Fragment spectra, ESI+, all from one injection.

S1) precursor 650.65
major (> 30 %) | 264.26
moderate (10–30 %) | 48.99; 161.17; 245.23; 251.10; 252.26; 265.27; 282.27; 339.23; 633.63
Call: Best ion formula, uncertain: C42H84NO3+. tR 12.1 min.

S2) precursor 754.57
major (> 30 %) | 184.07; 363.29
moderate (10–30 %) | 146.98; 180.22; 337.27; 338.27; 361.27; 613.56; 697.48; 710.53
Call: Best ion formula, uncertain: C43H81NO7P+. tR 13.4 min.

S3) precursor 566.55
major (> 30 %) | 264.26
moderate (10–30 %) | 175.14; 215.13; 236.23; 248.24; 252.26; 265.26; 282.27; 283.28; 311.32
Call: Best ion formula, uncertain: C36H72NO3+. tR 12.3 min.

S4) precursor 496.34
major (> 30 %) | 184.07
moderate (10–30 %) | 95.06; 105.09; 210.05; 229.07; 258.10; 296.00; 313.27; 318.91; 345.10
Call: Best ion formula, uncertain: C24H51NO7P+. tR 5.2 min.

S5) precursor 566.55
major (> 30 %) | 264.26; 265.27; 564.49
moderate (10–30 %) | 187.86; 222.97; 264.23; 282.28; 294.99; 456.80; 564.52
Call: Best ion formula, uncertain: C36H72NO3+. A better scan would help confirm this. tR 12.2 min.

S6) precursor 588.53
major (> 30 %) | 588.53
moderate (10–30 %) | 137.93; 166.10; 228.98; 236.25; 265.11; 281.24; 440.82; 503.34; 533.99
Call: Best ion formula, uncertain: C36H71NNaO3+. Another ion of the same compound would help confirm this. tR 12.3 min.

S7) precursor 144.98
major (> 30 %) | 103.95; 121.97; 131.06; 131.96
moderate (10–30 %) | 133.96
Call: Best ion formula, uncertain: C2H7ClO3P+. tR 8.5 min.

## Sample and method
Sample origin: Homo sapiens
MS platform: maXis
This injection: method: LC-MS/MS positive mode, maXis qTOF; material: sputum; clinical group: cystic fibrosis; extract: ethyl acetate then methanol
Title: Longitudinal CF Sputum Through Exacerbation UPLC-MS/MS
Accession: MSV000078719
